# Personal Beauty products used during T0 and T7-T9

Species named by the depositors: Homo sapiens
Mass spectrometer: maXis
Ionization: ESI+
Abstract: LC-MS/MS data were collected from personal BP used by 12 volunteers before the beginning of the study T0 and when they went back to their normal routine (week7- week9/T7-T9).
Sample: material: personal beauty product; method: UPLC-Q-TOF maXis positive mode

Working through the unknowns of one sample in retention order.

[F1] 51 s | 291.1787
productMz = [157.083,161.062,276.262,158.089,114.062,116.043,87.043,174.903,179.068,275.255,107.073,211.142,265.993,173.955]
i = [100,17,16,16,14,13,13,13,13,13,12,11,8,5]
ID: The ion is C12H28NaO6+. This ion alone may not settle the call.

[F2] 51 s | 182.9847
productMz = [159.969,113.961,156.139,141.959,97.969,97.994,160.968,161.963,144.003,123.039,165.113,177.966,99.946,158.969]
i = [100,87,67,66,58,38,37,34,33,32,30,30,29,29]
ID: Reads as inorganic or metal-containing ion. A better scan would help confirm this. Confidence 0.78.

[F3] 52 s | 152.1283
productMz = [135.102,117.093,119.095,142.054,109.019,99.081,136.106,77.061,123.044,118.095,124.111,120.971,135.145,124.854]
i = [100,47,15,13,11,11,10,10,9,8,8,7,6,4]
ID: C6H18NO3+; most likely C6H14O3 as [M+NH4]+. No structure assigned. A better scan would help confirm this. Confidence 0.92.
Annotated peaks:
  77.061 = C3H9O2+ (C3H9NO lost)
  99.081 = C6H11O+ (2 H2O + NH3 lost)
  135.102 = C6H15O3+ (NH3 lost)
Ranked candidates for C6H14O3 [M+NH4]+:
  1,1'-oxydi-2-propanol, CC(O)COCC(C)O, p=0.12
  2-(2-Ethoxyethoxy)ethanol, CCOCCOCCO, p=0.09
  something else, p=0.79

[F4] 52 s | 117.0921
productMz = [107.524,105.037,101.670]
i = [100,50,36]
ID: Tentative composition C6H13O2+. Possibly formed in the source. Much of the strong signal is not assigned to this ion.

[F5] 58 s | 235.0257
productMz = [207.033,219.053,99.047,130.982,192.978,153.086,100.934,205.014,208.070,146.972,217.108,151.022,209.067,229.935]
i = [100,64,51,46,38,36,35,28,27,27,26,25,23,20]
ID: Mass differences fit CH2O to 205.014, C3H6 to 192.978. No confident formula. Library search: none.

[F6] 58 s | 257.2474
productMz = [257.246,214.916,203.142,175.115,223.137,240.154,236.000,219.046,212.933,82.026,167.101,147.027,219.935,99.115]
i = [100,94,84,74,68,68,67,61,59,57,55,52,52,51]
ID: Tentative composition C16H33O2+. A better scan would help confirm this. Much of the strong signal is not assigned to this ion.

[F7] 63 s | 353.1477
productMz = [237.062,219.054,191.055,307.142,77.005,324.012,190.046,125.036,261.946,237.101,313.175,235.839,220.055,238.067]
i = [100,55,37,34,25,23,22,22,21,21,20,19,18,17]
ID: Tentative composition C20H21N2O4+. A better scan would help confirm this. Much of the strong signal is not assigned to this ion.

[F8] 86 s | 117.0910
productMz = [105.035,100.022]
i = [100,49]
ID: Tentative composition C6H13O2+. A better scan would help confirm this. Much of the strong signal is not assigned to this ion.

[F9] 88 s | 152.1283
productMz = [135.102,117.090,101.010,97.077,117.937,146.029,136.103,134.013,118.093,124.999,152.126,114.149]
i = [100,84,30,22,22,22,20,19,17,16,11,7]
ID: C6H18NO3+; most likely C6H14O3 as [M+NH4]+. No structure assigned. A better scan would help confirm this. Confidence 0.90.
Annotated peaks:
  117.090 = C6H13O2+ (H2O + NH3 lost)
  135.102 = C6H15O3+ (NH3 lost)
Ranked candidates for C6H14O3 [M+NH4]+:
  1,1'-oxydi-2-propanol, CC(O)COCC(C)O, p=0.12
  2-(2-Ethoxyethoxy)ethanol, CCOCCOCCO, p=0.09
  something else, p=0.79

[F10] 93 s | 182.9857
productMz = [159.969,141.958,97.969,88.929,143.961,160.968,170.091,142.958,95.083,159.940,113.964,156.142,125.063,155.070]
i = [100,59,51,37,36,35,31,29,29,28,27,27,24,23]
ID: Reads as inorganic or metal-containing ion. A better scan would help confirm this. Confidence 0.78.

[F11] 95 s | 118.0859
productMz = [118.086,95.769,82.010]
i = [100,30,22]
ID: Tentative composition C5H12NO2+. A better scan would help confirm this.

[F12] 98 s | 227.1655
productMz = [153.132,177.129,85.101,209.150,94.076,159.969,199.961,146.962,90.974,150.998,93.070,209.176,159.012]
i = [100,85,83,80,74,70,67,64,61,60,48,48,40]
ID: The ion is C13H23O3+. A better scan would help confirm this. Much of the strong signal is not assigned to this ion.

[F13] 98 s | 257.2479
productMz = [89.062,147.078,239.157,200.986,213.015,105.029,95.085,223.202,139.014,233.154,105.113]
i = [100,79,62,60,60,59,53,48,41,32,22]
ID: Tentative composition C16H33O2+. A better scan would help confirm this. Much of the strong signal is not assigned to this ion.

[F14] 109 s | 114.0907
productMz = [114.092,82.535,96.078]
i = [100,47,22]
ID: The ion is C6H12NO+. A better scan would help confirm this.

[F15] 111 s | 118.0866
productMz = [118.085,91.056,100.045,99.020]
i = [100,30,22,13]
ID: Tentative composition C5H12NO2+.

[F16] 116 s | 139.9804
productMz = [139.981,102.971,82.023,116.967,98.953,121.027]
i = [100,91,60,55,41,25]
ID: Reads as inorganic or metal-containing ion. Confidence 0.80.

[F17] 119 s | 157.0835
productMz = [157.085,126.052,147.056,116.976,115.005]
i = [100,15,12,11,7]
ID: Tentative composition C6H14NaO3+. This ion alone may not settle the call.

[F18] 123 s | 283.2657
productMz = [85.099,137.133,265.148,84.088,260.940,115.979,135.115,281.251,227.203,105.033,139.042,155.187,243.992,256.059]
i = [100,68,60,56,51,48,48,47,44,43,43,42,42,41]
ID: Tentative composition C18H35O2+. A better scan would help confirm this. Much of the strong signal is not assigned to this ion.

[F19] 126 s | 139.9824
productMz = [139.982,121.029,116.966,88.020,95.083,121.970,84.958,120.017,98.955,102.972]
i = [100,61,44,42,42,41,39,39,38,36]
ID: Reads as inorganic or metal-containing ion. A better scan would help confirm this. Confidence 0.52.

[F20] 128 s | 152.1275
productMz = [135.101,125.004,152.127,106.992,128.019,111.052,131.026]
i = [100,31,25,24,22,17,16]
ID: The ion is C6H18NO3+. A better scan would help confirm this.

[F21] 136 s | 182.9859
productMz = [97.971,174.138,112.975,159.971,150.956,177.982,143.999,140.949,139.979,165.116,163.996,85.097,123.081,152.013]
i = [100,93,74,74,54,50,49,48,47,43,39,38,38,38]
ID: Reads as inorganic or metal-containing ion. A better scan would help confirm this. Confidence 0.72.

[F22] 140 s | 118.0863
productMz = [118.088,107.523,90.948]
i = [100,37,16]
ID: Tentative composition C5H12NO2+. A better scan would help confirm this.

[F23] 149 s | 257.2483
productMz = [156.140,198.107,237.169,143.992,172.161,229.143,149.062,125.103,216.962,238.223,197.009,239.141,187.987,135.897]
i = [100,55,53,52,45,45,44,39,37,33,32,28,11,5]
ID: Tentative composition C16H33O2+. A better scan would help confirm this. Much of the strong signal is not assigned to this ion.

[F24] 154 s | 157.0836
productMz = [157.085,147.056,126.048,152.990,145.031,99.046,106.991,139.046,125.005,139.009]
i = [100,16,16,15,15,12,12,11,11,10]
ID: Tentative composition C6H14NaO3+. This ion alone may not settle the call.

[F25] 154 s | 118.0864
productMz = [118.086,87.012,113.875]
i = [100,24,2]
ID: Tentative composition C5H12NO2+. A better scan would help confirm this.

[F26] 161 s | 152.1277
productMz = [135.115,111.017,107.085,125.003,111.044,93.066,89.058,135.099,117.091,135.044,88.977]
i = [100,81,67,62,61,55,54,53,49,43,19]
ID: The ion is C6H18NO3+. A better scan would help confirm this. Much of the strong signal is not assigned to this ion.

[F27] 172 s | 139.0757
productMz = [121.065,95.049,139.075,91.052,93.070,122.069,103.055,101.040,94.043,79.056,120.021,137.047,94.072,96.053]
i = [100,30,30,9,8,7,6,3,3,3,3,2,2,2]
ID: C8H11O2+; most likely C8H10O2 as [M+H]+. No structure assigned. A better scan would help confirm this. Confidence 0.80.
Annotated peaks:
  93.070 = C7H9+ (CH2O2 lost)
  95.049 = C6H7O+ (C2H4O lost)
  103.055 = C8H7+ (2 H2O lost)
  121.065 = C8H9O+ (H2O lost)
  139.075 = C8H11O2+ (precursor)
Ranked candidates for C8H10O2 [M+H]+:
  Anisyl alcohol, COc1ccc(CO)cc1, p=0.10
  something else, p=0.90

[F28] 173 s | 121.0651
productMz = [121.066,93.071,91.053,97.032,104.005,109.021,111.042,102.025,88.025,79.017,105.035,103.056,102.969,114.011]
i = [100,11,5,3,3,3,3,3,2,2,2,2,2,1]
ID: The ion is C8H9O+.

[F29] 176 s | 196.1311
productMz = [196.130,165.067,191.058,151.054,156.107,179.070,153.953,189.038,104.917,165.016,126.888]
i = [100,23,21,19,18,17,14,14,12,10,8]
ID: The ion is C9H19NNaO2+. This ion alone may not settle the call.
